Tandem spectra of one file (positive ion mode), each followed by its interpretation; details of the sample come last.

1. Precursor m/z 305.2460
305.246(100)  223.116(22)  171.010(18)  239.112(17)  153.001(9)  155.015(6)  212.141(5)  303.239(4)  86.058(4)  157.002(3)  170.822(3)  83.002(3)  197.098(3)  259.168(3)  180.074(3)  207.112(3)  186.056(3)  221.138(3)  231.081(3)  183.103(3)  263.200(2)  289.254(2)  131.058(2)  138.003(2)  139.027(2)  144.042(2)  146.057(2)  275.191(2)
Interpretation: Tentative composition C18H34NaO2+. This ion alone may not settle the call. tR 5.2 min.

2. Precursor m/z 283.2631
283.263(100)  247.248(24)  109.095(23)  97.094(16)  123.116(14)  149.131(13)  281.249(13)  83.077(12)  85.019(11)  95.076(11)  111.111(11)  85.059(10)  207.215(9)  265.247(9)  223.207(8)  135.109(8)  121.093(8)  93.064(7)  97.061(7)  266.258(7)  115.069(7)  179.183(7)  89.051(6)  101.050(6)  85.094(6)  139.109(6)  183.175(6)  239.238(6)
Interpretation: Tentative composition C18H35O2+. tR 5.5 min.

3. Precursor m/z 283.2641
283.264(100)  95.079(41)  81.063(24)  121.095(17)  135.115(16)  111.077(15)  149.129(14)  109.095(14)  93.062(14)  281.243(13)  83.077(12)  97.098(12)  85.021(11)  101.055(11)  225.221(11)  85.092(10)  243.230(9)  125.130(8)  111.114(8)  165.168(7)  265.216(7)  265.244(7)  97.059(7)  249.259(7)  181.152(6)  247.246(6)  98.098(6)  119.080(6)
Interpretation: Tentative composition C18H35O2+. This scan alone may not settle the call. Much of the strong signal is not assigned to this ion. tR 5.4 min.

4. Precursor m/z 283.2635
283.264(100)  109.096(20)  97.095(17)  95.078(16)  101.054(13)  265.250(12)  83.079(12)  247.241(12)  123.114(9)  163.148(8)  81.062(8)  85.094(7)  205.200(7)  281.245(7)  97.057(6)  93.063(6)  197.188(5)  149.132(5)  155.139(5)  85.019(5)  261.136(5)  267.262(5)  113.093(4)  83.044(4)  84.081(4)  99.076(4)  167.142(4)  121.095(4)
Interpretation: Losses from the precursor: 2 H2O to 247.241. tR 5.4 min.

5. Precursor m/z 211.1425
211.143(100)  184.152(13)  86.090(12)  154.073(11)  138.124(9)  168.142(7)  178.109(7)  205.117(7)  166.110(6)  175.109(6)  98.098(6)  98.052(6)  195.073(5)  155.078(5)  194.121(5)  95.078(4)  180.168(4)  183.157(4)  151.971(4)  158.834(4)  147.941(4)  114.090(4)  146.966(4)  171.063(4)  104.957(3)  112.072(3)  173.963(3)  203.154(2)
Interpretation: Tentative composition C11H19N2O2+. This scan alone may not settle the call. tR 5.3 min.

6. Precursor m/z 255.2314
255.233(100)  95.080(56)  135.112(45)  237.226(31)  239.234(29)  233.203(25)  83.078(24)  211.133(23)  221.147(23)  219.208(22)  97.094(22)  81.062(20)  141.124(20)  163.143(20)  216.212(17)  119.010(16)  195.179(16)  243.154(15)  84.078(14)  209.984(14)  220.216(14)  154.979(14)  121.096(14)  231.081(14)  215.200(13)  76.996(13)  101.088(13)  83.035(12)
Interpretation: No confident match or formula. tR 5.4 min.

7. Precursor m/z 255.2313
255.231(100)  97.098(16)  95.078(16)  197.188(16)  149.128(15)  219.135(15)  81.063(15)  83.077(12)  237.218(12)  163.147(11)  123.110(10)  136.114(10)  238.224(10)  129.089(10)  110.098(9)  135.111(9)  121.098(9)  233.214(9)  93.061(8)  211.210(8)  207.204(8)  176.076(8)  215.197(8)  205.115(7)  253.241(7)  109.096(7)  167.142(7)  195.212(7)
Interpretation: Tentative composition C16H31O2+. Much of the strong signal is not assigned to this ion. tR 5.4 min.

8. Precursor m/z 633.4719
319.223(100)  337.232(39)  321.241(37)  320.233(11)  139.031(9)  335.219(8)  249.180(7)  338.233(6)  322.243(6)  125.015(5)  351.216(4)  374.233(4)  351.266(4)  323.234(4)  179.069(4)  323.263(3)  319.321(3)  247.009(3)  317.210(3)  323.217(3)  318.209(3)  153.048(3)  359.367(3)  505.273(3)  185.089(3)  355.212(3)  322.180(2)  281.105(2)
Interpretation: Tentative composition C36H66NaO7+. The call may need more than this one scan. Estimated probability 0.65. tR 5.3 min.
Peaks:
  249.180 = C14H26NaO2+
  319.223 = C18H32NaO3+
  337.232 = C18H34NaO4+

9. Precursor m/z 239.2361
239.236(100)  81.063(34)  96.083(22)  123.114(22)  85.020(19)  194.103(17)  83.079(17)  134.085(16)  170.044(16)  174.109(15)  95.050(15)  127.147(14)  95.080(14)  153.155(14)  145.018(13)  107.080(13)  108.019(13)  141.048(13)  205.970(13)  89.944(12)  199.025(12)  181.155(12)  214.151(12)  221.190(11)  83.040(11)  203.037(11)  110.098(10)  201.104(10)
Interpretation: Tentative composition C16H31O+. Much of the strong signal is not assigned to this ion. tR 5.3 min.

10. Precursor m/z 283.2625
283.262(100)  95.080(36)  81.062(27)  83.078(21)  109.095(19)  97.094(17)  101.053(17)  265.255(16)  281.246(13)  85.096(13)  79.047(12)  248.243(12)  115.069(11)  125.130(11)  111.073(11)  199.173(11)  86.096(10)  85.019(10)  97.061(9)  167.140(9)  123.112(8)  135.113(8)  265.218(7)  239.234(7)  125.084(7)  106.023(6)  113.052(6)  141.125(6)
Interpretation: No confident match or formula. tR 5.5 min.

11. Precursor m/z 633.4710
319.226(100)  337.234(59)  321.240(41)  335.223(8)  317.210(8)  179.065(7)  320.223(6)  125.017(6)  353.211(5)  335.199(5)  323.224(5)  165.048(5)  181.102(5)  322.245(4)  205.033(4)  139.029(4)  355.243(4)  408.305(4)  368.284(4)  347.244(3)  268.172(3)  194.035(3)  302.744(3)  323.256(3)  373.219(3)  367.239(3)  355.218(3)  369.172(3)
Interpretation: Tentative composition C38H65O7+. Estimated probability 0.54. tR 5.3 min.
Peaks:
  205.033 = C7H9O7+
  317.210 = C20H29O3+
  319.226 = C20H31O3+
  321.240 = C20H33O3+
  335.199 = C23H27O2+
  335.223 = C20H31O4+
  337.234 = C20H33O4+

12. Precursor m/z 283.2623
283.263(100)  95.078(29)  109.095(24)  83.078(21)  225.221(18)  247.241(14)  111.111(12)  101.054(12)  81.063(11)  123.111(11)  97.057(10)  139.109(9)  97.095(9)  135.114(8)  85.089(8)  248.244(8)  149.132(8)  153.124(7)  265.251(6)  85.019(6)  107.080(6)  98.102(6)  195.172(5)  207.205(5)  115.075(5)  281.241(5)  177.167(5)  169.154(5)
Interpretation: Tentative composition C18H35O2+. tR 5.4 min.

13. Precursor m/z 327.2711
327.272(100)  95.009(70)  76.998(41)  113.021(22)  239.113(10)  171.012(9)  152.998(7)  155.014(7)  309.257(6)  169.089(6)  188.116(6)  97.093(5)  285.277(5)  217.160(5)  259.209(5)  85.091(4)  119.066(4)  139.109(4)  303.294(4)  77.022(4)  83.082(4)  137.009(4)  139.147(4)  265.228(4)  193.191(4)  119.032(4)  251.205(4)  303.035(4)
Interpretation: Small ions: 139.147 C10H19+. tR 5.5 min.

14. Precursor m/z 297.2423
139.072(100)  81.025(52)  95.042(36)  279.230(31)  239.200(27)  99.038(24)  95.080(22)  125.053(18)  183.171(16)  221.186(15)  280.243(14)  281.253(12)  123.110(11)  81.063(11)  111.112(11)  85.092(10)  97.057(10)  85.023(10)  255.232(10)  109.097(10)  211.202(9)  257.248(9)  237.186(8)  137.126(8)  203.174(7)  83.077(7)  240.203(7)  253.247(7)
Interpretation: The ion is C18H33O3+. This scan alone may not settle the call. Much of the strong signal is not assigned to this ion. tR 5.5 min.

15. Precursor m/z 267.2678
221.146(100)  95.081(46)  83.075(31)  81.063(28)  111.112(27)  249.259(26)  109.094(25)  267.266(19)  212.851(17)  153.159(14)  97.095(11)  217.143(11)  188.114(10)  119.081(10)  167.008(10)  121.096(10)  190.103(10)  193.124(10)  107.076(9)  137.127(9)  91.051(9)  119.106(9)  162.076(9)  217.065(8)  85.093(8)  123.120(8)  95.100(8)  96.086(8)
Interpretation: Tentative composition C18H35O+. Much of the strong signal is not assigned to this ion. tR 5.2 min.

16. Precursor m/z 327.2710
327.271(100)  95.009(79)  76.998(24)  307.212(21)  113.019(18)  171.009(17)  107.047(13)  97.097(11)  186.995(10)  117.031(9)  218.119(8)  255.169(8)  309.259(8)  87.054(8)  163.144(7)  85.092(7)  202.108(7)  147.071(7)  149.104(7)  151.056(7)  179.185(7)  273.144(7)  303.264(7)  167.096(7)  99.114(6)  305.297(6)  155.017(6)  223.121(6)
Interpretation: Small ions: 87.054 C3H7N2O+. tR 5.3 min.

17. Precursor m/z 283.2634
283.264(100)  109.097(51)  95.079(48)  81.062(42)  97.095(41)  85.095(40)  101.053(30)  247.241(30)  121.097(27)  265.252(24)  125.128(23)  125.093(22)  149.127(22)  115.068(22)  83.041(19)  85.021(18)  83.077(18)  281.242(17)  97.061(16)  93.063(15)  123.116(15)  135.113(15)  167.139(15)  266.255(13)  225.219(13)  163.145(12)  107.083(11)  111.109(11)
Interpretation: Tentative composition C18H35O2+. Much of the strong signal is not assigned to this ion. tR 5.3 min.

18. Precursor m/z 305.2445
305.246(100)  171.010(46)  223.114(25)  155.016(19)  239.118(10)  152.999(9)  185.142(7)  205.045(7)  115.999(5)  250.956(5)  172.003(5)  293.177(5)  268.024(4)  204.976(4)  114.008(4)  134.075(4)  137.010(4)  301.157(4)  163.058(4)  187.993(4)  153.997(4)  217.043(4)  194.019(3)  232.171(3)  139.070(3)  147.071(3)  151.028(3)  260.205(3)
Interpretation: Tentative composition C18H34NaO2+. This ion alone may not settle the call. tR 5.2 min.

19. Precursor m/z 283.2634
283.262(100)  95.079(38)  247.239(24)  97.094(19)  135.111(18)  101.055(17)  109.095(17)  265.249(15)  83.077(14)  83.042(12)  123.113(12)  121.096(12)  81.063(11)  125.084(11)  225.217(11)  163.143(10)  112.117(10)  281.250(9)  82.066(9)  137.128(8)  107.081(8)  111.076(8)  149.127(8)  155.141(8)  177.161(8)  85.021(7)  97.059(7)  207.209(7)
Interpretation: Tentative composition C18H35O2+. Much of the strong signal is not assigned to this ion. tR 5.5 min.

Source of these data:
Study organism: Homo sapiens
Instrument: maXis
Preparation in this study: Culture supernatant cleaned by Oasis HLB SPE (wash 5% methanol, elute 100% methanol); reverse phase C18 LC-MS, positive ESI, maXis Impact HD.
Sample: setting: aerobic; medium: tryptic soy broth; extract: SPE, 100% methanol elution; material: culture supernatant; method: C18 reverse phase, positive ESI, maXis Impact HD
Project: HMP cultures full set
Keywords: bacteria, cultures, gut
MassIVE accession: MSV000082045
